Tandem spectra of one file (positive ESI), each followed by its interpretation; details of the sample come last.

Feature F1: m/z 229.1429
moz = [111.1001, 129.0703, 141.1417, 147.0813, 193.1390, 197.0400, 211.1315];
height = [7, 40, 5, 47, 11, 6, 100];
annotation = ["", "C10H9+", "", "C10H11O+", "", "", "C12H19O3+"]
Call: Ion formula probably C12H21O4+. This scan alone may not settle the call. Confidence 0.70. Retention 19.1 min.

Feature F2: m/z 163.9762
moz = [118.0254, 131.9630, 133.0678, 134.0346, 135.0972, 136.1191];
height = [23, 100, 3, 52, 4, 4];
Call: Reads as iron adduct ion (FeC3H8O4+). This scan alone may not settle the call. Confidence 0.87. Retention 19.2 min.

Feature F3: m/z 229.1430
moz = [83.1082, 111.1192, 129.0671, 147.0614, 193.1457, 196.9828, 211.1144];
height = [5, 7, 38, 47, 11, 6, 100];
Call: Composition C12H21O4+; not identified further. This scan alone may not settle the call. Some main peaks are unassigned, so the spectrum may be mixed. Retention 19.1 min.

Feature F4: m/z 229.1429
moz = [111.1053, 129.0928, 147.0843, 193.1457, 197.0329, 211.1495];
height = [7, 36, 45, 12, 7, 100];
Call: Ion formula probably C12H21O4+. This scan alone may not settle the call. Some main peaks are unassigned, so the spectrum may be mixed. Retention 19.0 min.

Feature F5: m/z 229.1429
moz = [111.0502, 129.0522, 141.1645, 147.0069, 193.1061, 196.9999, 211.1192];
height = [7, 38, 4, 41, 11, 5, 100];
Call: Ion formula probably C12H21O4+. This scan alone may not settle the call. Some main peaks are unassigned, so the spectrum may be mixed. Retention 19.0 min.

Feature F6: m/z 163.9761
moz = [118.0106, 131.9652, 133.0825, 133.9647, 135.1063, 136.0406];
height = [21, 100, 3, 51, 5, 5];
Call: Reads as inorganic or metal-containing ion. This scan alone may not settle the call. Confidence 0.69. Retention 19.0 min.

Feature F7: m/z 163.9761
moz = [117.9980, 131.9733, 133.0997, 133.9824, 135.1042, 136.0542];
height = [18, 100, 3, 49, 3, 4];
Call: Reads as inorganic or metal-containing ion. This scan alone may not settle the call. Confidence 0.69. Retention 19.1 min.

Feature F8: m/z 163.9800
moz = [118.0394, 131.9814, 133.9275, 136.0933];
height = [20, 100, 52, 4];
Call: Reads as inorganic or metal-containing ion. This scan alone may not settle the call. Confidence 0.78. Retention 19.1 min.

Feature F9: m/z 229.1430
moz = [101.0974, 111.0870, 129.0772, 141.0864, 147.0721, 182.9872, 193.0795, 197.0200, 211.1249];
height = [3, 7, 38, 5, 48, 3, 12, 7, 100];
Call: Ion formula probably C12H21O4+. This scan alone may not settle the call. Some main peaks are unassigned, so the spectrum may be mixed. Retention 19.1 min.

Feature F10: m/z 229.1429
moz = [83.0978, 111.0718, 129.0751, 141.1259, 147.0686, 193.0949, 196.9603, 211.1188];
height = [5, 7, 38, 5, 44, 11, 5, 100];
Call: Ion formula probably C12H21O4+. This scan alone may not settle the call. Some main peaks are unassigned, so the spectrum may be mixed. Retention 19.1 min.

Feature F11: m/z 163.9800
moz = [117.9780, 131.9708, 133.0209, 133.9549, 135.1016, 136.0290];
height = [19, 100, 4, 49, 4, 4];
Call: Reads as inorganic or metal-containing ion. This scan alone may not settle the call. Confidence 0.78. Retention 19.0 min.

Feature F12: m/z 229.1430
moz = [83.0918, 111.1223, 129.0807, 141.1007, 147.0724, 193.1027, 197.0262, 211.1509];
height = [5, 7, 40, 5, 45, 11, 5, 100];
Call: Composition C12H21O4+; not identified further. This scan alone may not settle the call. Some main peaks are unassigned, so the spectrum may be mixed. Retention 19.1 min.

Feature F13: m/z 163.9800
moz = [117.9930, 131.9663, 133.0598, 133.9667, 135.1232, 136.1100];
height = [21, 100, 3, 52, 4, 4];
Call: Reads as inorganic or metal-containing ion. This scan alone may not settle the call. Confidence 0.78. Retention 19.1 min.

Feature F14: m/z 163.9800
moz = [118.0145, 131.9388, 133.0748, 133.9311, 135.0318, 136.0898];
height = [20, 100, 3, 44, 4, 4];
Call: Reads as inorganic or metal-containing ion. This scan alone may not settle the call. Confidence 0.78. Retention 19.1 min.

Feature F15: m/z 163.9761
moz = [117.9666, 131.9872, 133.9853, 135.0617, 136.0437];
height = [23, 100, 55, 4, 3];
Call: Reads as nickel adduct ion (NiC7H6O+). This scan alone may not settle the call. Confidence 0.63. Retention 19.1 min.

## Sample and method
Organism: Homo sapiens
Acquired on: LTQ Orbitrap Velos (Thermo Scientific)
Preparation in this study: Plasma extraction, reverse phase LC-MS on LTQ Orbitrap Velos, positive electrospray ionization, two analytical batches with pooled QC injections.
Material: maternal plasma
Dataset: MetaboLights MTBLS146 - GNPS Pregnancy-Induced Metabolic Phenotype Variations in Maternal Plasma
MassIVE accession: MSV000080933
